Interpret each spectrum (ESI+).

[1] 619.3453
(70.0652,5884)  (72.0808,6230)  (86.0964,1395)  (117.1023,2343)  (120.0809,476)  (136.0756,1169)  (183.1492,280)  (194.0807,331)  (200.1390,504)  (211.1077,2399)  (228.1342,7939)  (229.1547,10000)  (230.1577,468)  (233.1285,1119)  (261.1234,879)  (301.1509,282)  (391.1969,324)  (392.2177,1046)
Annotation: Fragments: 229.1547 C11H21N2O3+, 228.1342 C10H18N3O3+, 211.1077 C10H15N2O3+, 117.1023 C5H13N2O+, 72.0808 C4H10N+, 70.0652 C4H8N+. [M+H]+ of C30H46N6O8; a weak lead is CCC(C)C(NC(=O)C(Cc1ccc(O)cc1)NC(=O)C(CCC(N)=O)NC(=O)C1CCCN1C(=O)C(N)C(C)C)C(=O)O or something close to it. Likely class: Polypeptides. Estimated probability 0.52. RT 198 s.

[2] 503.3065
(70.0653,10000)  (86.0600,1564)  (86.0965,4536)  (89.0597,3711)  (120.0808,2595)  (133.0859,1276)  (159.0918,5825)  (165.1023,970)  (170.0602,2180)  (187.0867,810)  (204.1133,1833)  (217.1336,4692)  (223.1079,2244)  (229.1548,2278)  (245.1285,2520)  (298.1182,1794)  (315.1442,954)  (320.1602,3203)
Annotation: Low-mass fragments fit 159.0918 C10H11N2+, 120.0808 C8H10N+, 89.0597 C4H9O2+, 86.0965 C5H12N+, 70.0653 C4H8N+. Possible markers: 159.0918 (tryptophan immonium), 120.0808 (phenylalanine immonium), 89.0597 (polyethylene glycol unit). No confident formula. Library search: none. RT 198 s.

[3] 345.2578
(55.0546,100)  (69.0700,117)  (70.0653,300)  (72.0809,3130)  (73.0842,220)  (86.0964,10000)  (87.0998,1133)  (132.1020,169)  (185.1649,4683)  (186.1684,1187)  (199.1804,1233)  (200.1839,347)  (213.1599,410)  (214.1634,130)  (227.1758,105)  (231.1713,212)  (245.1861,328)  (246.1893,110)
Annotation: Tentative composition C17H34N3O4+. The selected precursor is its M+1 isotope peak. Estimated probability 0.62. RT 200 s.

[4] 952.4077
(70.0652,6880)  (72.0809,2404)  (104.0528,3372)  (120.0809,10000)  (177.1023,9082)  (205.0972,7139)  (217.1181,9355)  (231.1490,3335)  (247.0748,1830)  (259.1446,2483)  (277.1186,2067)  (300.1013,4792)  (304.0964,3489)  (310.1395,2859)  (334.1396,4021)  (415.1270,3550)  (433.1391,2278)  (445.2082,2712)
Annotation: Fragment formulas: 217.1181 C9H17N2O4+, 177.1023 C10H13N2O+, 120.0809 C8H10N+, 70.0652 C4H8N+. Tentative composition C41H62N9O15S+. Estimated probability 0.56. RT 200 s.

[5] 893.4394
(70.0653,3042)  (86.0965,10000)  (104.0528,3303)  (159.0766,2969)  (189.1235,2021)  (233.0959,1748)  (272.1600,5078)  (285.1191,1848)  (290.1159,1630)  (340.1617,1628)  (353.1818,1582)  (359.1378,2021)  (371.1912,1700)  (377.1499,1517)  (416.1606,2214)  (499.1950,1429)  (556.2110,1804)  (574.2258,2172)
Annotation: Tentative composition C44H61N8O12+. This ion alone may not settle the call. Estimated probability 0.73. RT 203 s.

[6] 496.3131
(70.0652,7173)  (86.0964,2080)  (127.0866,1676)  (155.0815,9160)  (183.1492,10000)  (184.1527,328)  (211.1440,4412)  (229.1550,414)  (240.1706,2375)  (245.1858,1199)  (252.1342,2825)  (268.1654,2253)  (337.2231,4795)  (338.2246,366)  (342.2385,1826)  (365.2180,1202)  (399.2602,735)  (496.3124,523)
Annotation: Peaks explained: 183.1492 C10H19N2O+, 155.0815 C7H11N2O2+, 70.0652 C4H8N+. Likely formula C24H41N5O6 ([M+H]+, ion C24H42N5O6+). Estimated probability 0.86. RT 204 s.
Chance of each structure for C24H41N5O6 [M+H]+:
- CCC(C)C(NC(=O)C1CCCN1C(=O)C1CCCN1C(=O)CN)C(=O)NC(CC(C)C)C(=O)O (in silico) (0.10)
- CCC(C)C(NC(=O)C1CCCN1C(=O)CNC(=O)C(CC(C)C)NC(=O)C1CCCN1)C(=O)O (in silico) (0.06)
- none of these (0.84)

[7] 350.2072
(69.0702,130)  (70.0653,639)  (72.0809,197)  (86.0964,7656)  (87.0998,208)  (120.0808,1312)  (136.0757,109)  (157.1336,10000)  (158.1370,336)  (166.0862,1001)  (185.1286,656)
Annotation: Assigned ions: 157.1336 C8H17N2O+, 86.0964 C5H12N+. [M+H]+ of C18H27N3O4; probably Ile-Ala-Phe, CCC(C)C(N)C(=O)NC(C)C(=O)NC(Cc1ccccc1)C(=O)O or a near isomer. Likely class: Polypeptides. Estimated probability 0.71. RT 205 s.
Chance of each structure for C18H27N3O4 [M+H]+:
- Ile-Ala-Phe, CCC(C)C(N)C(=O)NC(C)C(=O)NC(Cc1ccccc1)C(=O)O (0.71)
- Leu-Ala-Phe, CC(C)CC(N)C(=O)NC(C)C(=O)NC(Cc1ccccc1)C(=O)O (0.06)
- none of these (0.23)

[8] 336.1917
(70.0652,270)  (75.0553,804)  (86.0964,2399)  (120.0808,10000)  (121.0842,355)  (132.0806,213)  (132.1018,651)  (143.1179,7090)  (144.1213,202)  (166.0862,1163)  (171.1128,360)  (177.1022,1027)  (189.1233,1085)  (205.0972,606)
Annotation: Main product ions: 189.1233 C8H17N2O3+, 177.1022 C10H13N2O+, 166.0862 C9H12NO2+, 143.1179 C7H15N2O+, 120.0808 C8H10N+, 86.0964 C5H12N+. [M+H]+ of C17H25N3O4; a weak lead is Gly-Leu-Phe, CC(C)CC(NC(=O)CN)C(=O)NC(Cc1ccccc1)C(=O)O or something close to it. Estimated probability 0.52. RT 205 s.
Chance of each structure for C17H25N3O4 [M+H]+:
- Gly-Leu-Phe, CC(C)CC(NC(=O)CN)C(=O)NC(Cc1ccccc1)C(=O)O (0.29)
- Gly-Phe-Leu, CC(C)CC(NC(=O)C(Cc1ccccc1)NC(=O)CN)C(=O)O (0.05)
- Gly-Phe-Ile, CCC(C)C(NC(=O)C(Cc1ccccc1)NC(=O)CN)C(=O)O (0.05)
- Gly-Ile-Phe, CCC(C)C(NC(=O)CN)C(=O)NC(Cc1ccccc1)C(=O)O (0.05)
- none of these (0.56)

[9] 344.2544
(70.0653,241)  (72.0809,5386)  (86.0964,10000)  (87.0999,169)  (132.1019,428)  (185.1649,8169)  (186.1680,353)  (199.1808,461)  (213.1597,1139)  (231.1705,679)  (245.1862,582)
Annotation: Assigned ions: 245.1862 C12H25N2O3+, 231.1705 C11H23N2O3+, 213.1597 C11H21N2O2+, 185.1649 C10H21N2O+, 86.0964 C5H12N+, 72.0809 C4H10N+. [M+H]+ of C17H33N3O4; a weak lead is Val-Leu-Ile, CCC(C)C(NC(=O)C(CC(C)C)NC(=O)C(N)C(C)C)C(=O)O or something close to it. Likely class: Polypeptides. Estimated probability 0.52. RT 206 s.
Chance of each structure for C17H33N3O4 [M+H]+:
- Val-Ile-Ile, CCC(C)C(NC(=O)C(NC(=O)C(N)C(C)C)C(C)CC)C(=O)O (0.06)
- Val-Ile-Leu, CCC(C)C(NC(=O)C(N)C(C)C)C(=O)NC(CC(C)C)C(=O)O (0.04)
- Val-Leu-Ile, CCC(C)C(NC(=O)C(CC(C)C)NC(=O)C(N)C(C)C)C(=O)O (0.03)
- none of these (0.87)

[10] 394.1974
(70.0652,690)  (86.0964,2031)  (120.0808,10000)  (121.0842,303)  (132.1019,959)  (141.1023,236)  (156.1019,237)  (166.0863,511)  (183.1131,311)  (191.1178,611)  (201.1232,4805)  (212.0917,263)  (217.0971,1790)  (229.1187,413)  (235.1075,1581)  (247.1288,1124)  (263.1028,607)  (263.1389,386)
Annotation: Fragment formulas: 247.1288 C10H19N2O5+, 235.1075 C12H15N2O3+, 217.0971 C12H13N2O2+, 201.1232 C9H17N2O3+, 120.0808 C8H10N+, 86.0964 C5H12N+. Likely formula C19H27N3O6 ([M+H]+, ion C19H28N3O6+). Likely class: Polypeptides. Estimated probability 1.00. RT 206 s.
Chance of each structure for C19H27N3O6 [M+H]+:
- Phe-Asp-Ile, CCC(C)C(NC(=O)C(CC(=O)O)NC(=O)C(N)Cc1ccccc1)C(=O)O (0.19)
- Phe-Asp-Leu, CC(C)CC(NC(=O)C(CC(=O)O)NC(=O)C(N)Cc1ccccc1)C(=O)O (0.13)
- none of these (0.68)

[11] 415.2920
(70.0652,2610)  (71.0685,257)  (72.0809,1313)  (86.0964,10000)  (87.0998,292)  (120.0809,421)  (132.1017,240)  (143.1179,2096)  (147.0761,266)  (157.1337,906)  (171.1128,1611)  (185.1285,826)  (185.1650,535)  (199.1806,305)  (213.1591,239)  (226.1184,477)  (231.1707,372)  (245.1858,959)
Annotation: Main product ions: 143.1179 C7H15N2O+, 86.0964 C5H12N+, 70.0652 C4H8N+. [M+H]+ of C20H38N4O5; a weak lead is CC(C)CC(NC(=O)C(CC(C)C)NC(=O)C(NC(=O)C(C)N)C(C)C)C(=O)O or something close to it. Likely class: Polypeptides. Estimated probability 0.51. RT 207 s.

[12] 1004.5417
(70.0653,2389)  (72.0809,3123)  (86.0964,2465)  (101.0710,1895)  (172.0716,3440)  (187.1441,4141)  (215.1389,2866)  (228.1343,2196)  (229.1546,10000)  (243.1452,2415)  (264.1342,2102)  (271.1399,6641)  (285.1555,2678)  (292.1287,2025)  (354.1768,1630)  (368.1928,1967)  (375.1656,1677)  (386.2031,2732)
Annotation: Peaks explained: 271.1399 C11H19N4O4+, 229.1546 C11H21N2O3+, 215.1389 C10H19N2O3+, 187.1441 C9H19N2O2+, 172.0716 C6H10N3O3+, 72.0809 C4H10N+. Tentative composition C46H74N11O14+. Likely class: Polypeptides. Estimated probability 0.82. RT 208 s.

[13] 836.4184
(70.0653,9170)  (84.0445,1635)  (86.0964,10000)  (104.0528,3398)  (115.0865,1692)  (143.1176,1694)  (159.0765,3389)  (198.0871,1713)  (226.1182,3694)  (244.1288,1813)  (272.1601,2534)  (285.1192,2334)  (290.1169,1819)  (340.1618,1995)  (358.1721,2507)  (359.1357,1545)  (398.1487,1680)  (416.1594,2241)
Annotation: Low-mass fragments fit 159.0765 C6H11N2O3+, 143.1176 C7H15N2O+, 115.0865 C5H11N2O+, 86.0964 C5H12N+, 70.0653 C4H8N+. Possible markers: 86.0964 (leucine or isoleucine immonium), 70.0653 (proline immonium). No confident formula. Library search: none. RT 210 s.

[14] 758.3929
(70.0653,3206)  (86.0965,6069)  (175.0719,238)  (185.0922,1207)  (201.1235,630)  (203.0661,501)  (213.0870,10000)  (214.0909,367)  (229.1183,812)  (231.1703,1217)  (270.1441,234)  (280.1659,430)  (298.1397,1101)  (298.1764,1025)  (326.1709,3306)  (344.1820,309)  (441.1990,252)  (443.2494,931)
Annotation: Assigned ions: 326.1709 C15H24N3O5+, 213.0870 C9H13N2O4+, 86.0965 C5H12N+, 70.0653 C4H8N+. Likely formula C33H55N7O13 ([M+H]+, ion C33H56N7O13+). Estimated probability 0.77. RT 214 s.

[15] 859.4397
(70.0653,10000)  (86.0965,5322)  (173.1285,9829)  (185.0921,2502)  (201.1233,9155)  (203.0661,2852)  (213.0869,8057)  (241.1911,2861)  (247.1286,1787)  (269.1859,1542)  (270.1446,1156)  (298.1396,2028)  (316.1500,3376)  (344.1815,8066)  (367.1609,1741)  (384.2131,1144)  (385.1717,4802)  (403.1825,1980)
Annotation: Fragment formulas: 201.1233 C9H17N2O3+, 173.1285 C8H17N2O2+, 70.0653 C4H8N+. Likely formula C37H62N8O15 ([M+H]+, ion C37H63N8O15+). Estimated probability 0.87. RT 216 s.

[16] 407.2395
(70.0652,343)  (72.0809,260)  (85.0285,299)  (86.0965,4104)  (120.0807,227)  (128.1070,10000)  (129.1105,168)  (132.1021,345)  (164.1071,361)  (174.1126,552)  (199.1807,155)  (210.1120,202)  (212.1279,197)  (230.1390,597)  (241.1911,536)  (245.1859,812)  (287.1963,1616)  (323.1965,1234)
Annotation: Low-mass fragments fit 174.1126 C8H16NO3+, 128.1070 C7H14NO+, 86.0965 C5H12N+. Possible markers: 86.0965 (leucine or isoleucine immonium). Candidate ion formulas, none certain: C18H35N2O8+, score 0.19. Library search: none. RT 218 s.

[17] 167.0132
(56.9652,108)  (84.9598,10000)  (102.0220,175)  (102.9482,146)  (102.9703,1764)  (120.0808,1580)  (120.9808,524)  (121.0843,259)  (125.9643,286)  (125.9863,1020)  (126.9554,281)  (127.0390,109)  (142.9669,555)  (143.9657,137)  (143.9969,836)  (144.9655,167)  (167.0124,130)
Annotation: Likely calcium adduct ion: CaC5H7N2O2+. Estimated probability 0.86. RT 219 s.

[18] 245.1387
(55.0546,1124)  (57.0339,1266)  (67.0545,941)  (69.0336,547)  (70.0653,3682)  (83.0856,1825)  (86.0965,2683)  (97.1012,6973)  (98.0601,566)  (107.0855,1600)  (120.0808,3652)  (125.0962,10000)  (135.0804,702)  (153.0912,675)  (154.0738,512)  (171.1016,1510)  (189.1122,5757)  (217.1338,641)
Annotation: Precursor loses C6H10O5 to 83.0856. Low-mass fragments fit 125.0962 C8H13O+, 120.0808 C8H10N+, 97.1012 C7H13+, 86.0965 C5H12N+, 70.0653 C4H8N+. Possible markers: 120.0808 (phenylalanine immonium), 86.0965 (leucine or isoleucine immonium), 70.0653 (proline immonium). No confident formula. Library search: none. RT 220 s.

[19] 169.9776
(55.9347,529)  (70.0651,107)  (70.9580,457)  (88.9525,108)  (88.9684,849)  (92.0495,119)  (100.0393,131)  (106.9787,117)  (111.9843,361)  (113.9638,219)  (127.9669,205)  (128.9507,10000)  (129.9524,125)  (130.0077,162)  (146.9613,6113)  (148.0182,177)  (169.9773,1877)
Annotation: Reads as inorganic or metal-containing ion. Estimated probability 0.80. RT 222 s.

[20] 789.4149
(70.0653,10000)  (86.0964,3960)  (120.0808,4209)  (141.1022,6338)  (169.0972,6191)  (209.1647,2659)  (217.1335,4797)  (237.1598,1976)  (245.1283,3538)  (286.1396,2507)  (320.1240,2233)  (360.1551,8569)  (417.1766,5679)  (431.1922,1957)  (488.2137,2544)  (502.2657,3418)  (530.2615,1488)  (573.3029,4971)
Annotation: Peaks explained: 360.1551 C18H22N3O5+, 169.0972 C8H13N2O2+, 141.1022 C7H13N2O+, 70.0653 C4H8N+. Tentative composition C37H57N8O11+. Estimated probability 0.50. RT 224 s.

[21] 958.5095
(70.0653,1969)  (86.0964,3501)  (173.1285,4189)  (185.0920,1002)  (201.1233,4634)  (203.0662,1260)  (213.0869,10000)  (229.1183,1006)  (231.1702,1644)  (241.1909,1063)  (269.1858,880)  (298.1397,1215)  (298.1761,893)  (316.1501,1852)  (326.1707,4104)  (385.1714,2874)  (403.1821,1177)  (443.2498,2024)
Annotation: Fragments: 326.1707 C15H24N3O5+, 213.0869 C9H13N2O4+, 201.1233 C9H17N2O3+, 173.1285 C8H17N2O2+, 86.0964 C5H12N+, 70.0653 C4H8N+. Tentative composition C42H72N9O16+. Estimated probability 0.78. RT 225 s.

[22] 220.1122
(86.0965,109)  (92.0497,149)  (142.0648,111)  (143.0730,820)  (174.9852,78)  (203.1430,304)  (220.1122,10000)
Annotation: Precursor loses C6H6 to 142.0648. Main product ions: 142.0648 C10H8N+, 92.0497 C6H6N+. [M+H]+ of C16H13N; a weak lead is N-Phenyl-1-naphthylamine, c1ccc(Nc2cccc3ccccc23)cc1 or something close to it. Likely class: Naphthalenes. Estimated probability 0.54. RT 227 s.
Chance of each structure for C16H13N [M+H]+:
- N-Phenyl-1-naphthylamine, c1ccc(Nc2cccc3ccccc23)cc1 (0.34)
- N-Phenyl-2-naphthylamine, c1ccc(Nc2ccc3ccccc3c2)cc1 (0.29)
- none of these (0.37)

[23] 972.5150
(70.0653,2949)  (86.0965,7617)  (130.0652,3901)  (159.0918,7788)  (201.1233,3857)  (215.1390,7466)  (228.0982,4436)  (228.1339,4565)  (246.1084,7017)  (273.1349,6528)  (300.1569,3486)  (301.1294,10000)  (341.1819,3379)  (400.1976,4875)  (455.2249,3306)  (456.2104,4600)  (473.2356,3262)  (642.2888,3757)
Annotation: Main product ions: 301.1294 C15H17N4O3+, 273.1349 C14H17N4O2+, 246.1084 C9H16N3O5+, 215.1390 C10H19N2O3+, 159.0918 C10H11N2+, 86.0965 C5H12N+. Tentative composition C45H70N11O13+. Estimated probability 0.59. RT 227 s.

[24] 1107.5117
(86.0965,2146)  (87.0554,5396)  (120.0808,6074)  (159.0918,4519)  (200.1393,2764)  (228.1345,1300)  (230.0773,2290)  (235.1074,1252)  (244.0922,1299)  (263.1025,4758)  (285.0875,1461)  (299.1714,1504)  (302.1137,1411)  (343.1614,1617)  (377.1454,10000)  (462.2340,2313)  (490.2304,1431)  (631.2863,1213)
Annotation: Low-mass fragments fit 159.0918 C10H11N2+, 120.0808 C8H10N+, 87.0554 C3H7N2O+, 86.0965 C5H12N+. Possible markers: 159.0918 (tryptophan immonium), 120.0808 (phenylalanine immonium), 86.0965 (leucine or isoleucine immonium). No confident formula. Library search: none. RT 230 s.

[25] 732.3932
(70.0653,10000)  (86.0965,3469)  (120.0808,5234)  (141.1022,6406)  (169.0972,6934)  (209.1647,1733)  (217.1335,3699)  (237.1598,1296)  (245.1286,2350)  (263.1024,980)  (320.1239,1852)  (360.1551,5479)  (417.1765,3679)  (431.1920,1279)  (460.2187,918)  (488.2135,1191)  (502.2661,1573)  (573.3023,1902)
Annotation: Main product ions: 169.0972 C8H13N2O2+, 70.0653 C4H8N+. [M+H]+ of C35H53N7O10; a weak lead is CCC(C)C(NC(=O)CNC(=O)C(CC(=O)O)NC(=O)C(Cc1ccccc1)NC(=O)C1CCCN1C(=O)C(C)N)C(=O)NC(CC(C)C)C(=O)O or something close to it. Likely class: Polypeptides. Estimated probability 0.52. RT 231 s.
Chance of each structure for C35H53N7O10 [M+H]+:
- CCC(C)C(NC(=O)CNC(=O)C(CC(=O)O)NC(=O)C(Cc1ccccc1)NC(=O)C1CCCN1C(=O)C(C)N)C(=O)NC(CC(C)C)C(=O)O (0.23)
- none of these (0.77)

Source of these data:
Study organism: Mammalia
Mass spectrometer: Q Exactive
Method: LC-MS/MS, Q Exactive, DDA
Extract: 50% methanol
Material: in vitro digested food
Data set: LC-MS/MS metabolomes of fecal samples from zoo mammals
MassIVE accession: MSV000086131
